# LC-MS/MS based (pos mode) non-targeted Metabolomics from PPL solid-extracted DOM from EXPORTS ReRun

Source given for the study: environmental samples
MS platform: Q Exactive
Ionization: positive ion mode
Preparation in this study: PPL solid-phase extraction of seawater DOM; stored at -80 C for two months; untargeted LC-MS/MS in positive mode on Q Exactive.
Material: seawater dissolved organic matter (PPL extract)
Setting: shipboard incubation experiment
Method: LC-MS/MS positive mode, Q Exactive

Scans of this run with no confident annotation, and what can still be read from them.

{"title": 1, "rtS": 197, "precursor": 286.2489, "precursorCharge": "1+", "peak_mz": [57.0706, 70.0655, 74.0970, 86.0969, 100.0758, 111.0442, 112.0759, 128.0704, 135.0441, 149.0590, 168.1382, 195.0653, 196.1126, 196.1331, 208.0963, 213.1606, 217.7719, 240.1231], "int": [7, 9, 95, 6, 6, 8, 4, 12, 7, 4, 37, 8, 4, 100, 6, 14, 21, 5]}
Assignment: Ion formula probably C15H32N3O2+. Another ion of the same compound would help confirm this.
Peaks: 57.0706 C4H9+; 70.0655 C4H8N+; 74.0970 C4H12N+; 86.0969 C5H12N+; 100.0758 C5H10NO+; 111.0442 C6H7O2+; 112.0759 C6H10NO+; 128.0704 C6H10NO2+; 135.0441 C8H7O2+; 168.1382 C10H18NO+; 213.1606 C11H21N2O2+

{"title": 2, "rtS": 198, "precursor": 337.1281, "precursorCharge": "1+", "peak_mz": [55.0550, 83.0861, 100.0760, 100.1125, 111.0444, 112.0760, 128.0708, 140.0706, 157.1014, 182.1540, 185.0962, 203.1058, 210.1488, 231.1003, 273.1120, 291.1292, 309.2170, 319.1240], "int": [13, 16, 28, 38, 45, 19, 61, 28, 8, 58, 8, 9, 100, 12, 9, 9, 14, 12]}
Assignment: Ion formula probably C17H21O7+. Some main peaks are unassigned, so the spectrum may be mixed.

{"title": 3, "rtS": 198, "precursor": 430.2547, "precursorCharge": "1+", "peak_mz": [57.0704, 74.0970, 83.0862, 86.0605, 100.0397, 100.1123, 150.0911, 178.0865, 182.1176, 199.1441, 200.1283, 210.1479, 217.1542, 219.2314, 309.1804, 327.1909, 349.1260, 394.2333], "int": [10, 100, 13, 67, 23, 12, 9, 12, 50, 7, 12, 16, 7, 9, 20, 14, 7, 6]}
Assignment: Likely formula C20H35N3O7 ([M+H]+, ion C20H36N3O7+). Class: Carboxylic acids and derivatives. A better scan would help confirm this.
Structure candidates for C20H35N3O7 [M+H]+, most likely first: O=C(O)CCCNC(=O)CCCCC(=O)NCCCCCCNC(=O)CCC(=O)O (in silico) 0.15; not listed 0.85
Peaks: 57.0704 C4H9+; 74.0970 C4H12N+; 83.0862 C6H11+; 86.0605 C4H8NO+; 100.0397 C4H6NO2+; 100.1123 C6H14N+; 150.0911 C9H12NO+; 178.0865 C10H12NO2+; 182.1176 C10H16NO2+; 199.1441 C10H19N2O2+; 200.1283 C10H18NO3+

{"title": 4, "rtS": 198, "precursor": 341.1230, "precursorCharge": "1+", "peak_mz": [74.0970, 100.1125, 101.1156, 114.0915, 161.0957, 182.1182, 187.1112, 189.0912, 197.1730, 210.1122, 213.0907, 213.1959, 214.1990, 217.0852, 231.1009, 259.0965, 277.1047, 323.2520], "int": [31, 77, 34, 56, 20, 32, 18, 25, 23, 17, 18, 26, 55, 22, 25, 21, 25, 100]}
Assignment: The ion is C16H21O8+. A better scan would help confirm this.

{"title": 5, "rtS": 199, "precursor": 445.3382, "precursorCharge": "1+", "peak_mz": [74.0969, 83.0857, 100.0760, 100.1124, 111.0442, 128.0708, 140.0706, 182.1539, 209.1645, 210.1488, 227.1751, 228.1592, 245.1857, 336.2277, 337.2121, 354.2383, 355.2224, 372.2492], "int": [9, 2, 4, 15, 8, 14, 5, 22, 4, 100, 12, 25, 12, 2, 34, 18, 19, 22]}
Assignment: Fragments with one fitting formula: 128.0708 C6H10NO2+, 111.0442 C6H7O2+, 100.1124 C6H14N+, 74.0969 C4H12N+.

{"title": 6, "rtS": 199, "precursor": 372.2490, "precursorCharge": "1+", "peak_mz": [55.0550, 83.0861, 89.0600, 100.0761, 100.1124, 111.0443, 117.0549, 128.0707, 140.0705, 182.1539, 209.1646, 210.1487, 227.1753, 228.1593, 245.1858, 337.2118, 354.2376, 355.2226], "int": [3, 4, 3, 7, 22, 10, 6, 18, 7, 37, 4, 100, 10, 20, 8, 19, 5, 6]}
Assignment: Likely formula C18H33N3O5 ([M+H]+, ion C18H34N3O5+). Class: Fatty Acyls.
Peaks: 83.0861 C6H11+; 100.0761 C5H10NO+; 100.1124 C6H14N+; 111.0443 C6H7O2+; 117.0549 C5H9O3+; 128.0707 C6H10NO2+; 140.0705 C7H10NO2+; 182.1539 C11H20NO+; 209.1646 C12H21N2O+; 210.1487 C12H20NO2+; 227.1753 C12H23N2O2+; 228.1593 C12H22NO3+; 245.1858 C12H25N2O3+; 355.2226 C18H31N2O5+

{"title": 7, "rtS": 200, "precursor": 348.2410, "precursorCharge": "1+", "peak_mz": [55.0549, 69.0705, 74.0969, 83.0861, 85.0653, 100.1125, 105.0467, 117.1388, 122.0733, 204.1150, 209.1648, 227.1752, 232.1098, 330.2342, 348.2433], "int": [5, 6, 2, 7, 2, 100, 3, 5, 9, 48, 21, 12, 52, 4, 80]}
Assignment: Ion formula probably C17H35ClN3O2+.
Structure candidates for C17H34ClN3O2 [M+H]+, most likely first: NCCCCCCNC(=O)CCCCC(=O)NCCCCCCl (in silico) 0.17; not listed 0.83
Peaks: 55.0549 C4H7+; 69.0705 C5H9+; 83.0861 C6H11+; 100.1125 C6H14N+; 117.1388 C6H17N2+; 122.0733 C5H13ClN+; 204.1150 C10H19ClNO+; 227.1752 C12H23N2O2+; 232.1098 C11H19ClNO2+; 348.2433 precursor

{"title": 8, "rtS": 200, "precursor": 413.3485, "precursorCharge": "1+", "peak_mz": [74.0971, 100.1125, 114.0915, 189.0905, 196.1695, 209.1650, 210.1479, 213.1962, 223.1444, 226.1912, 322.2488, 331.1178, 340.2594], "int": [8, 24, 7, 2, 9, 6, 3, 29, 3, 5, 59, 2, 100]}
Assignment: Ion formula probably C22H45N4O3+.
Peaks: 74.0971 C4H12N+; 100.1125 C6H14N+; 114.0915 C6H12NO+; 196.1695 C12H22NO+; 209.1650 C12H21N2O+; 213.1962 C12H25N2O+; 226.1912 C12H24N3O+; 340.2594 C18H34N3O3+

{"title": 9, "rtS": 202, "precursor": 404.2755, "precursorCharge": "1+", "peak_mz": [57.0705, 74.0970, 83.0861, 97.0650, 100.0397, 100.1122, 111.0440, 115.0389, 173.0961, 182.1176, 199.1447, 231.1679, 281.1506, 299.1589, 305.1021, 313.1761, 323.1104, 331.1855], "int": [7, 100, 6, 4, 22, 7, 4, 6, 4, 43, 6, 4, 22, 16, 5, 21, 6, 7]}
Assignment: Fragments with one fitting formula: 115.0389 C5H7O3+, 100.1122 C6H14N+, 100.0397 C4H6NO2+, 83.0861 C6H11+, 74.0970 C4H12N+, 57.0705 C4H9+. Ranked ion formulas (unconfirmed): C19H38N3O6+ 0.19.

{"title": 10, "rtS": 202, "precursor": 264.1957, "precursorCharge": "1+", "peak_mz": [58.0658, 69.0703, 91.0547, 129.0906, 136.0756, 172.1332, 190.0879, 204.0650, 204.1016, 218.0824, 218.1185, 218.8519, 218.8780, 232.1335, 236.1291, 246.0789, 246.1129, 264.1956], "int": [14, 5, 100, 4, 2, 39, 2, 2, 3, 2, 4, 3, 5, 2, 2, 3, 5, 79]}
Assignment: Likely formula C16H26NO2 ([M]+, ion C16H26NO2+).
Structure candidates, most likely first: COC(=O)CCCCC[N+](C)(C)Cc1ccccc1 as [M]+ (in silico) 0.21; methyl 6-[benzyl(ethyl)amino]hexanoate, CCN(CCCCCC(=O)OC)Cc1ccccc1 as [M+H]+ 0.09; not listed 0.70
Peaks: 58.0658 C3H8N+; 69.0703 C5H9+; 91.0547 C7H7+; 129.0906 C7H13O2+; 172.1332 C9H18NO2+; 264.1956 precursor

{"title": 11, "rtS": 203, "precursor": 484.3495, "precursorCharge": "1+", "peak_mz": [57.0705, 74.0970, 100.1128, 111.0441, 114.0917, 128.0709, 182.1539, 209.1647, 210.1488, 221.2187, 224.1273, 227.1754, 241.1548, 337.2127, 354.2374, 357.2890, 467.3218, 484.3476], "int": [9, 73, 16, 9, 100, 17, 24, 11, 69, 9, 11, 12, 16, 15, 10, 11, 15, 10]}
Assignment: Likely formula C24H45N5O5 ([M+H]+, ion C24H46N5O5+). A better scan would help confirm this.
Peaks: 57.0705 C4H9+; 74.0970 C4H12N+; 100.1128 C6H14N+; 111.0441 C6H7O2+; 114.0917 C6H12NO+; 128.0709 C6H10NO2+; 182.1539 C11H20NO+; 209.1647 C12H21N2O+; 210.1488 C12H20NO2+; 224.1273 C10H16N4O2+•; 227.1754 C12H23N2O2+; 241.1548 C12H21N2O3+; 337.2127 C18H29N2O4+; 484.3476 precursor

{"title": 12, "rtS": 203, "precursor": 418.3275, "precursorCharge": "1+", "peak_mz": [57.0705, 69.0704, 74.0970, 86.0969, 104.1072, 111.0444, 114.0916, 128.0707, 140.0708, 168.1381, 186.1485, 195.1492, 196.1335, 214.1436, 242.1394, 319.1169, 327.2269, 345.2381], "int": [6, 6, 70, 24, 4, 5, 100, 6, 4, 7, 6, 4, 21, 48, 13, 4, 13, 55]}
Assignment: Fragments with one fitting formula: 128.0707 C6H10NO2+, 114.0916 C6H12NO+, 86.0969 C5H12N+, 74.0970 C4H12N+, 69.0704 C5H9+.

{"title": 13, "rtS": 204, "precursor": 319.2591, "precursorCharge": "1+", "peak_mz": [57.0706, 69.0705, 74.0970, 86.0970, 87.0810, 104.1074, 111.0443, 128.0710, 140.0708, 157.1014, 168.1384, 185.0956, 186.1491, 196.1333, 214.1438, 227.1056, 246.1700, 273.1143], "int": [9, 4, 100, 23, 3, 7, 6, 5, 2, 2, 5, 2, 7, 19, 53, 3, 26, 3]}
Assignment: Ion formula probably C16H35N2O4+.
Peaks: 57.0706 C4H9+; 74.0970 C4H12N+; 86.0970 C5H12N+; 104.1074 C5H14NO+; 111.0443 C6H7O2+; 128.0710 C6H10NO2+; 168.1384 C10H18NO+; 186.1491 C10H20NO2+; 246.1700 C12H24NO4+

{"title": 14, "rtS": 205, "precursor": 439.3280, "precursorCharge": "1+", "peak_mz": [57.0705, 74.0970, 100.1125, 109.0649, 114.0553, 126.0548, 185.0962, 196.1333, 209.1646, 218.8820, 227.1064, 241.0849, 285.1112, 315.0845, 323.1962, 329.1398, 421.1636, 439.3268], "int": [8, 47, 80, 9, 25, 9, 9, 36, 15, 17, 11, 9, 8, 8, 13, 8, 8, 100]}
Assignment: Likely formula C23H42N4O4 ([M+H]+, ion C23H43N4O4+). A better scan would help confirm this.
Structure candidates for C23H42N4O4 [M+H]+, most likely first: O=C1CCCCC(=O)NCCCCCCNC(=O)CCCC(=O)NCCCCCCN1 (in silico) 0.14; not listed 0.86
Peaks: 57.0705 C4H9+; 74.0970 C4H12N+; 100.1125 C6H14N+; 109.0649 C7H9O+; 114.0553 C5H8NO2+; 126.0548 C6H8NO2+; 185.0962 C13H13O+; 196.1333 C11H18NO2+; 209.1646 C12H21N2O+; 227.1064 C15H15O2+; 439.3268 precursor

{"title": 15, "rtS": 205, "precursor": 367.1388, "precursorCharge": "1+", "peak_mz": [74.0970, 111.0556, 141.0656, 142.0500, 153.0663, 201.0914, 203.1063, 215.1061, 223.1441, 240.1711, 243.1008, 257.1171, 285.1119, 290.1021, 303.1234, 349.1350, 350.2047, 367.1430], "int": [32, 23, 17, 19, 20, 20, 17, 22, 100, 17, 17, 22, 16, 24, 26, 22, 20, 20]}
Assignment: Likely formula C18H22O8 ([M+H]+, ion C18H23O8+).

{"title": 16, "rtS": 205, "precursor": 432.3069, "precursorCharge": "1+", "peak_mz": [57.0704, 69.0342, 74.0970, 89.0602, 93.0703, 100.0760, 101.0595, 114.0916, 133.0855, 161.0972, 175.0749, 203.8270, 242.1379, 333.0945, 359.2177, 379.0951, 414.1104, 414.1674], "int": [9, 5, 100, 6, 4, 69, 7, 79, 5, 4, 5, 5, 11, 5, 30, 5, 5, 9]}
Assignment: Ion formula probably C21H42N3O6+. A better scan would help confirm this.
Peaks: 57.0704 C4H9+; 69.0342 C4H5O+; 74.0970 C4H12N+; 93.0703 C7H9+; 100.0760 C5H10NO+; 101.0595 C5H9O2+; 114.0916 C6H12NO+; 161.0972 C11H13O+; 175.0749 C11H11O2+; 359.2177 C17H31N2O6+

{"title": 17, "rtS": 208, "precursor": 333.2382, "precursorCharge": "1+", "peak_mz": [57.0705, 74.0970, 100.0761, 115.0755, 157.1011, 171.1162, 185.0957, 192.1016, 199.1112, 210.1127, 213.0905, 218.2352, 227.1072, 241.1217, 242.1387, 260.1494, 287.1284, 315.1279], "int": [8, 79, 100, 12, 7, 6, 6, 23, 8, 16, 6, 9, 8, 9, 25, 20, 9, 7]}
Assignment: Ion formula probably C16H33N2O5+.
Peaks: 57.0705 C4H9+; 74.0970 C4H12N+; 100.0761 C5H10NO+; 115.0755 C6H11O2+; 157.1011 C12H13+; 260.1494 C12H22NO5+

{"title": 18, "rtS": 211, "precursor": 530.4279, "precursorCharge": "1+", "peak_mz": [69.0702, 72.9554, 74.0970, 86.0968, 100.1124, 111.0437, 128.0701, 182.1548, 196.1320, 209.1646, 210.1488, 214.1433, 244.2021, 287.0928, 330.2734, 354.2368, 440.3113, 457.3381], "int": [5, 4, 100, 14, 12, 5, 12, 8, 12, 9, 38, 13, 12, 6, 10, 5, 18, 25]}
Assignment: Fragments with one fitting formula: 100.1124 C6H14N+, 86.0968 C5H12N+, 74.0970 C4H12N+, 69.0702 C5H9+.

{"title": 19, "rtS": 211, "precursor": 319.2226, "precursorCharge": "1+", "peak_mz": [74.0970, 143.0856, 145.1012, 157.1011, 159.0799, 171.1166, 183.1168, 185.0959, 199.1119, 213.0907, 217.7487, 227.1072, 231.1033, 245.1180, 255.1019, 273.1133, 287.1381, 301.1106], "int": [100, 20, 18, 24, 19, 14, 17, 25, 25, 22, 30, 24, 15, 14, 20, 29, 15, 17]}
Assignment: Fragments with one fitting formula: 74.0970 C4H12N+.

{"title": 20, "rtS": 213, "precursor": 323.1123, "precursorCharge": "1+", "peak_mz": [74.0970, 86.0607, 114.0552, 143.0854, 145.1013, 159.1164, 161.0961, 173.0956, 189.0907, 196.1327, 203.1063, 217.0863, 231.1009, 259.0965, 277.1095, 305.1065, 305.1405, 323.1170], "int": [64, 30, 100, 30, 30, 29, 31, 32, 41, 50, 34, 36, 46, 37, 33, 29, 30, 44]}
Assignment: Likely formula C16H18O7 ([M+H]+, ion C16H19O7+).
Peaks: 143.0854 C11H11+; 145.1013 C11H13+; 159.1164 C12H15+; 161.0961 C11H13O+; 173.0956 C12H13O+; 189.0907 C12H13O2+; 203.1063 C13H15O2+; 217.0863 C13H13O3+; 259.0965 C15H15O4+; 323.1170 precursor

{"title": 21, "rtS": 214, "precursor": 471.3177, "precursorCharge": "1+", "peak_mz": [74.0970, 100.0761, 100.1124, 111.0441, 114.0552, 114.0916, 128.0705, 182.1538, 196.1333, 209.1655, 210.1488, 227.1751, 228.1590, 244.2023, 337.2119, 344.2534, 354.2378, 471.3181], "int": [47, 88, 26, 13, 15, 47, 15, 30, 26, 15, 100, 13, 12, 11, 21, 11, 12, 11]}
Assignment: Ion formula probably C23H43N4O6+.
Peaks: 74.0970 C4H12N+; 100.0761 C5H10NO+; 100.1124 C6H14N+; 111.0441 C6H7O2+; 114.0552 C5H8NO2+; 114.0916 C6H12NO+; 128.0705 C6H10NO2+; 182.1538 C11H20NO+; 196.1333 C11H18NO2+; 209.1655 C12H21N2O+; 210.1488 C12H20NO2+; 227.1751 C12H23N2O2+; 244.2023 C12H26N3O2+; 471.3181 precursor

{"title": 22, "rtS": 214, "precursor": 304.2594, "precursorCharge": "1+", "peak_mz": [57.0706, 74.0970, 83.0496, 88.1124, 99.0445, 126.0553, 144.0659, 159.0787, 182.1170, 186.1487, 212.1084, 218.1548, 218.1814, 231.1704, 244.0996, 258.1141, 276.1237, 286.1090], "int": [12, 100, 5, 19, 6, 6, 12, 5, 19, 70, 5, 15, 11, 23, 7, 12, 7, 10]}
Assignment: Fragments with one fitting formula: 99.0445 C5H7O2+, 88.1124 C5H14N+, 74.0970 C4H12N+.

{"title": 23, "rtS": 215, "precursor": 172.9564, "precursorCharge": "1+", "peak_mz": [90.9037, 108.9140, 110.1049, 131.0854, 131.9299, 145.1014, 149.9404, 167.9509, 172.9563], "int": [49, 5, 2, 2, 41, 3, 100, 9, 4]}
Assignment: Likely inorganic or metal-containing ion.

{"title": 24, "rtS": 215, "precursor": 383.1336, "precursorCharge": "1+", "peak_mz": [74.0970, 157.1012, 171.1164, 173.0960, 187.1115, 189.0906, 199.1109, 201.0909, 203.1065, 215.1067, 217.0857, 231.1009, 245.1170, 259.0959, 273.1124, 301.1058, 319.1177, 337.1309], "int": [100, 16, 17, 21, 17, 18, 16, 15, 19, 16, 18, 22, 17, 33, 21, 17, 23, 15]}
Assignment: Likely formula C18H22O9 ([M+H]+, ion C18H23O9+).
Peaks: 157.1012 C12H13+; 171.1164 C13H15+; 173.0960 C12H13O+; 187.1115 C13H15O+; 189.0906 C12H13O2+; 201.0909 C13H13O2+; 203.1065 C13H15O2+; 215.1067 C14H15O2+; 217.0857 C13H13O3+; 245.1170 C15H17O3+; 273.1124 C16H17O4+; 319.1177 C17H19O6+

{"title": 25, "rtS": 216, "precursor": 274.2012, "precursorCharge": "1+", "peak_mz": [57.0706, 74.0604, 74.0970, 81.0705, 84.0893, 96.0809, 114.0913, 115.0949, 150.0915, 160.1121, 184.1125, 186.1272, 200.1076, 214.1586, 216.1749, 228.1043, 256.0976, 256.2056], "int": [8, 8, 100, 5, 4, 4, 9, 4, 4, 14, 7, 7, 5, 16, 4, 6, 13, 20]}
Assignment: The ion is C14H28NO4+. A better scan would help confirm this.
Peaks: 57.0706 C4H9+; 74.0604 C3H8NO+; 74.0970 C4H12N+; 81.0705 C6H9+; 96.0809 C6H10N+; 114.0913 C6H12NO+; 150.0915 C9H12NO+; 160.1121 C11H14N+
